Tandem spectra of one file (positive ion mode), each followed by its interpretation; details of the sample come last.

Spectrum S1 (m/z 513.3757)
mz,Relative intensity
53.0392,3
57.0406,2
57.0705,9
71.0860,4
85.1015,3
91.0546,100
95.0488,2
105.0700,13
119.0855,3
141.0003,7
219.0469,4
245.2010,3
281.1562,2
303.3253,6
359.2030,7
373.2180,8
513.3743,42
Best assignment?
Peaks explained: 105.0700 C8H9+, 91.0546 C7H7+. Ion formula probably C33H53O2S+. Retention 438 s.
Possible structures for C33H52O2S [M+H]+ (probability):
- CCCCCCCCCCCc1ccc(S(=O)(=O)c2ccc(CCCCCCCCCC)cc2)cc1 (in silico): 0.19
- other: 0.81

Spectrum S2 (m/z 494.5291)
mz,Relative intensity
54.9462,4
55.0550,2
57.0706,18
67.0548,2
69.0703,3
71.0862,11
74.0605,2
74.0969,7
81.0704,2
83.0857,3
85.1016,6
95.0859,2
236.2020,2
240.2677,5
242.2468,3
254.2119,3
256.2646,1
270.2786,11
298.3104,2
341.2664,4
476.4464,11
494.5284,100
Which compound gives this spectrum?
Assigned ions: 74.0969 C4H12N+, 71.0862 C5H11+, 57.0706 C4H9+. Ion C33H68NO+, likely [M+H]+ of C33H67NO; structure open. Retention 436 s.

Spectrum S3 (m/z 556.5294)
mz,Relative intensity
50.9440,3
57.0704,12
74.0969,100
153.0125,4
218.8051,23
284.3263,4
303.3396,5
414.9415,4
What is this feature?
Tentatively the lipid Cer 34:0;O3 (C34H69NO4, [M+H]+). A better scan would help confirm this. Retention 430 s.

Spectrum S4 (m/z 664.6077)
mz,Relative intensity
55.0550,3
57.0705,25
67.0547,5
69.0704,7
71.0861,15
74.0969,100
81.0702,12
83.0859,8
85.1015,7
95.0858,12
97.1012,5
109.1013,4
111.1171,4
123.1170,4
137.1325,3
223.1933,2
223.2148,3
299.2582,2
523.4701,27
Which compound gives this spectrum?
By mass alone: 81.0702 C6H9+, 74.0969 C4H12N+, 71.0861 C5H11+. No formula scored well. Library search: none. Retention 440 s.

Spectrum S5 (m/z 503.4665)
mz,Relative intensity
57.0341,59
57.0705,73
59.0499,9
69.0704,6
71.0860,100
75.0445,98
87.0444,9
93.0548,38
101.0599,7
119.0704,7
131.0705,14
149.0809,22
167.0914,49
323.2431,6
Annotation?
By mass alone: 75.0445 C3H7O2+, 71.0860 C5H11+, 57.0341 C3H5O+. No formula scored well. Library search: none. Retention 443 s.

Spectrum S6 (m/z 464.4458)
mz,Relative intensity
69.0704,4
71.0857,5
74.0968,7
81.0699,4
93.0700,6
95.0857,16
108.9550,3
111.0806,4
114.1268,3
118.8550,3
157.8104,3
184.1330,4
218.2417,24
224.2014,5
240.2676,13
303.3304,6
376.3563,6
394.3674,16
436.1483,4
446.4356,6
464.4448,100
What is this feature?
Mass differences fit H2O to 446.4356. Assigned ions: 446.4356 C30H56NO+, 95.0857 C7H11+, 74.0968 C4H12N+. Ion formula probably C30H58NO2+. Retention 433 s.

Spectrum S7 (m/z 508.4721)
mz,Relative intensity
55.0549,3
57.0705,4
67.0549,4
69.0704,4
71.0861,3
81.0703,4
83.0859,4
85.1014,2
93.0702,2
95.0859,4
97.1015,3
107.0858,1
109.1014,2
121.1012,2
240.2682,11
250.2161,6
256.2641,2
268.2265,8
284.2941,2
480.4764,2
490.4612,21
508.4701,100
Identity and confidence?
By mass alone: 95.0859 C7H11+, 81.0703 C6H9+, 69.0704 C5H9+. No formula scored well. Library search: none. Retention 440 s.

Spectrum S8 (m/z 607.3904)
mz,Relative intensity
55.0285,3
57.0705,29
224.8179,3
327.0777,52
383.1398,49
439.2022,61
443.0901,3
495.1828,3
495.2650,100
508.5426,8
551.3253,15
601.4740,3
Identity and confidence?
Ion C38H56O4P+, likely [M+H]+ of C38H55O4P; structure open. Retention 432 s.

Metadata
Species: Streptomyces sp.
Acquired on: Q Exactive HF
Study design: Non-targeted metabolomics of extracts from Streptomyces isolates, intended for natural product discovery in a teaching class. Extracts of several isolates are compared with a media blank and a QC mix.
Title: Tuebingen Natural Product discover Class
Repository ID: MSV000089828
